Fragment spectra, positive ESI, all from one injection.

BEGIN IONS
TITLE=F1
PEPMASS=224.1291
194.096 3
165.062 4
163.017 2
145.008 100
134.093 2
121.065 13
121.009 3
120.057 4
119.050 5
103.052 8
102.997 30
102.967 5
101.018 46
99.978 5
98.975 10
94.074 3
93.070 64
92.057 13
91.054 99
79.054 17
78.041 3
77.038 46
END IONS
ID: Ion formula C12H18NO3+; adduct and structure open. (p = 0.99). Observed at 0.1 min.
Peak formulas, by exact mass: 77.038 C6H5+; 79.054 C6H7+; 91.054 C7H7+; 93.070 C7H9+; 119.050 C8H7O+; 121.065 C8H9O+

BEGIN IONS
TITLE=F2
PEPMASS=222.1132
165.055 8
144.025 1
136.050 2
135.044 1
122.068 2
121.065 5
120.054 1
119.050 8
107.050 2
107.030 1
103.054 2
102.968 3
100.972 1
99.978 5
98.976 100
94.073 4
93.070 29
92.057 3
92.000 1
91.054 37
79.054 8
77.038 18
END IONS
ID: Ion formula probably C12H16NO3+. This spectrum alone may not be enough to confirm it. Much of the strong signal is not assigned to this ion. Observed at 0.1 min.

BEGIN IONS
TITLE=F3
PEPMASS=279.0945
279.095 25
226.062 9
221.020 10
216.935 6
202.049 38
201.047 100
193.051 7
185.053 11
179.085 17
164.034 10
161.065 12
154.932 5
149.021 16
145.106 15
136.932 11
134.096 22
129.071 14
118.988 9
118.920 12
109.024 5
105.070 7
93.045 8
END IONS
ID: Tentatively Triphenylphosphine oxide, O=P(c1ccccc1)(c1ccccc1)c1ccccc1 or a related isomer (C18H15OP, [M+H]+). Observed at 0.1 min.

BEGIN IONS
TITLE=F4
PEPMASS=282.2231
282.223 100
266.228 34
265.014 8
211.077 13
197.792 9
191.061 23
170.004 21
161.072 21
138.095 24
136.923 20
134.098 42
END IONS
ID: Ion formula probably C20H28N+. This scan alone may not settle the call. Much of the strong signal is not assigned to this ion. Observed at 0.1 min.

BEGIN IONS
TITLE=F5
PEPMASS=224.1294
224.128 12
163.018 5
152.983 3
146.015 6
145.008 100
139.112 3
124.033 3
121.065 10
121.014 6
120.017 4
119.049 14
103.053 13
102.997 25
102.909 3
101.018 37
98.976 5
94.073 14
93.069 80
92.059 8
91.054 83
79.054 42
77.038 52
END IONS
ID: Ion formula C12H18NO3+; adduct and structure open. (p = 0.99). Observed at 0.2 min.
Peak formulas, by exact mass: 77.038 C6H5+; 79.054 C6H7+; 91.054 C7H7+; 93.069 C7H9+; 119.049 C8H7O+; 121.065 C8H9O+; 224.128 precursor

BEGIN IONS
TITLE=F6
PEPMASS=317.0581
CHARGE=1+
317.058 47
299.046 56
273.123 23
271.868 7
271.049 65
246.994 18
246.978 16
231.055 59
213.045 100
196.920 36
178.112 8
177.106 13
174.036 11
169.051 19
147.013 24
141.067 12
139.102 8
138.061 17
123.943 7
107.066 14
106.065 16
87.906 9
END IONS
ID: Precursor loses H2O to 299.046, C3H2O3 to 231.055. Ranked ion formulas (unconfirmed): C10H13N4O6S+ (65% of fragment height). Observed at 0.2 min.

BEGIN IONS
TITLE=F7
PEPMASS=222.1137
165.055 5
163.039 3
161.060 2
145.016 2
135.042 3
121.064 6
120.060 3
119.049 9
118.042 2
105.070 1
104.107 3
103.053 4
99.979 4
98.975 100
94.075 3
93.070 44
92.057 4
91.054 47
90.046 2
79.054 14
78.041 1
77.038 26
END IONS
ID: Ion formula probably C12H16NO3+. This spectrum alone may not be enough to confirm it. (p = 0.82). Observed at 0.2 min.
Peak formulas, by exact mass: 77.038 C6H5+; 79.054 C6H7+; 91.054 C7H7+; 93.070 C7H9+; 119.049 C8H7O+; 121.064 C8H9O+; 165.055 C9H9O3+ (C3H7N lost)

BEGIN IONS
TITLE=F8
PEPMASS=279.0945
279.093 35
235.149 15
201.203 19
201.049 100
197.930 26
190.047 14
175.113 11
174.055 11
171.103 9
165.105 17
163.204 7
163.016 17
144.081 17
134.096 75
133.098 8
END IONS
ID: Ion formula probably C18H16OP+. Much of the strong signal is not assigned to this ion. Observed at 0.2 min.

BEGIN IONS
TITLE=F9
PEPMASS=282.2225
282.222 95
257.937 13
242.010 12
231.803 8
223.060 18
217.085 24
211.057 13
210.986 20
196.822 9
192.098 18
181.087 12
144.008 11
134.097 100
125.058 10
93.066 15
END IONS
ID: Ion formula probably C20H28N+. This scan alone may not settle the call. Observed at 0.2 min.

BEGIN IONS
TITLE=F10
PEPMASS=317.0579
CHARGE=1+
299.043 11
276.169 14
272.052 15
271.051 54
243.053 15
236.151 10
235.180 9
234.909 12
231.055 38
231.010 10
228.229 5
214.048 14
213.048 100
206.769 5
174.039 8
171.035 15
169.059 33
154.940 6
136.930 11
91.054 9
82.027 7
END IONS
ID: Precursor loses CH2O2 to 271.051. Ranked ion formulas (unconfirmed): C13H14N2NaO4S+ (65% of fragment height). Observed at 0.2 min.

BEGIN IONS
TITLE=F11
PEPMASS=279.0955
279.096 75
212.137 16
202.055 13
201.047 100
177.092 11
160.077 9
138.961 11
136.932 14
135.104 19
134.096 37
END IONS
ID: Tentatively Triphenylphosphine oxide, O=P(c1ccccc1)(c1ccccc1)c1ccccc1 (C18H15OP, [M+H]+). Class: Benzene and substituted derivatives. This scan alone may not settle the call. (p = 0.66). Observed at 0.2 min.
Peak formulas, by exact mass: 201.047 C12H10OP+ (C6H6 lost); 202.055 C12H11OP+•; 279.096 precursor
Possible structures for C18H15OP [M+H]+ (probability): Triphenylphosphine oxide, O=P(c1ccccc1)(c1ccccc1)c1ccccc1 0.66; 4-diphenylphosphanylphenol, Oc1ccc(P(c2ccccc2)c2ccccc2)cc1 0.04; 2-diphenylphosphanylphenol, Oc1ccccc1P(c1ccccc1)c1ccccc1 0.04; other 0.26

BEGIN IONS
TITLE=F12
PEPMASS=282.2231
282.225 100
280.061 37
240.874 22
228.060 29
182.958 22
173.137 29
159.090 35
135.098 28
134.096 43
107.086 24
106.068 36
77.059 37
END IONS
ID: Ion formula probably C20H28N+. This scan alone may not settle the call. Much of the strong signal is not assigned to this ion. Observed at 0.2 min.

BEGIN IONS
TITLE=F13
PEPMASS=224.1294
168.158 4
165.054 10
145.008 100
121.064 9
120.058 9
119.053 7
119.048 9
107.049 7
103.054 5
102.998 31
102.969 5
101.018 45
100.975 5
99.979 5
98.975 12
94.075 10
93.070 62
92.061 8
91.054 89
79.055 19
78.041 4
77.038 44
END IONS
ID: Ion formula C12H18NO3+; adduct and structure open. (p = 0.99). Observed at 0.2 min.
Peak formulas, by exact mass: 77.038 C6H5+; 79.055 C6H7+; 91.054 C7H7+; 93.070 C7H9+; 103.054 C8H7+; 107.049 C7H7O+; 165.054 C9H9O3+ (C3H9N lost)

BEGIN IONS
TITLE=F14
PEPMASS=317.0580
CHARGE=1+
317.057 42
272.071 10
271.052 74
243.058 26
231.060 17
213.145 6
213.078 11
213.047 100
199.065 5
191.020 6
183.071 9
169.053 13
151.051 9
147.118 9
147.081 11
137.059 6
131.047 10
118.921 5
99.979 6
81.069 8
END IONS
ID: Precursor loses CH2O2 to 271.052, C2H2O3 to 243.058. Observed at 0.2 min.

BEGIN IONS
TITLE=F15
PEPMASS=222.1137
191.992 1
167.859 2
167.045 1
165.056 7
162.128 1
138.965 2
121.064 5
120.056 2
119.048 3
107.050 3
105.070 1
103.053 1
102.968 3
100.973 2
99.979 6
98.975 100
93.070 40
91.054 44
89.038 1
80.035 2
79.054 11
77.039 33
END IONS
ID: Ion formula probably C12H16NO3+. This spectrum alone may not be enough to confirm it. (p = 0.84). Observed at 0.2 min.
Peak formulas, by exact mass: 77.039 C6H5+; 79.054 C6H7+; 91.054 C7H7+; 93.070 C7H9+; 121.064 C8H9O+; 165.056 C9H9O3+ (C3H7N lost)

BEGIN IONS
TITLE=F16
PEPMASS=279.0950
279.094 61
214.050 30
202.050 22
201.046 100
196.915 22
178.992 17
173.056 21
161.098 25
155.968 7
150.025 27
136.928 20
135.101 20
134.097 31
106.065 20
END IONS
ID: Ion formula C18H16OP+; adduct and structure open. Much of the strong signal is not assigned to this ion. Observed at 0.2 min.

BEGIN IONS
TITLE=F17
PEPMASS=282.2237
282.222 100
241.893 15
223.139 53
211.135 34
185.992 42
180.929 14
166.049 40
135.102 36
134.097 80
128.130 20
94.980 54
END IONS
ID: Ion formula probably C20H28N+. This scan alone may not settle the call. Much of the strong signal is not assigned to this ion. Observed at 0.2 min.

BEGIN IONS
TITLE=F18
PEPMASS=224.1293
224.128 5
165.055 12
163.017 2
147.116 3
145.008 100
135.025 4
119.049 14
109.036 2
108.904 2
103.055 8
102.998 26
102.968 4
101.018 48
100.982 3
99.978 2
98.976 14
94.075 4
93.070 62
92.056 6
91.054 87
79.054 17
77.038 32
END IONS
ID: Ion formula C12H18NO3+; adduct and structure open. (p = 0.99). Observed at 0.2 min.
Peak formulas, by exact mass: 77.038 C6H5+; 79.054 C6H7+; 91.054 C7H7+; 93.070 C7H9+; 103.055 C8H7+; 119.049 C8H7O+; 165.055 C9H9O3+ (C3H9N lost); 224.128 precursor

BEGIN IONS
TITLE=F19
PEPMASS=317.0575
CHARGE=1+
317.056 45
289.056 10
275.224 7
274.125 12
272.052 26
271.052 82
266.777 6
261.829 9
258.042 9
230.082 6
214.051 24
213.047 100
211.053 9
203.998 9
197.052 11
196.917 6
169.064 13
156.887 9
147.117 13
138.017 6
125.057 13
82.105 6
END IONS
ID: Precursor loses CH2O2 to 271.052. Ranked ion formulas (unconfirmed): C10H13N4O6S+ (56% of fragment height). Observed at 0.2 min.

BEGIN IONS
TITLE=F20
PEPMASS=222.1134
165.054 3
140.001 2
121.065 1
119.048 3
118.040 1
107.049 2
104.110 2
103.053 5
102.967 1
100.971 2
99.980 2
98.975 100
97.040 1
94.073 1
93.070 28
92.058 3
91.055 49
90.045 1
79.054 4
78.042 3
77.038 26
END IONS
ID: Ion formula probably C12H16NO3+. This spectrum alone may not be enough to confirm it. (p = 0.81). Observed at 0.2 min.
Peak formulas, by exact mass: 77.038 C6H5+; 91.055 C7H7+; 93.070 C7H9+

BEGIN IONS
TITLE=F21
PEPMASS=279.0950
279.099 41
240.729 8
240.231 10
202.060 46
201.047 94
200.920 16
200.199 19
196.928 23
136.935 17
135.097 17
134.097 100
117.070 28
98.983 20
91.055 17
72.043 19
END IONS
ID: Ion formula C18H16OP+; adduct and structure open. This scan alone may not settle the call. Much of the strong signal is not assigned to this ion. Observed at 0.2 min.

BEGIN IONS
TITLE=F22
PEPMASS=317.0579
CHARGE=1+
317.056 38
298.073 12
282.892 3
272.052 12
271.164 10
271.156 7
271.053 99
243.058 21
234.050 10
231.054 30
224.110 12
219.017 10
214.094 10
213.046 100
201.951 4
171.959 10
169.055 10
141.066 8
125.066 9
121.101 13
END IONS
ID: Unknown. Observed at 0.2 min.
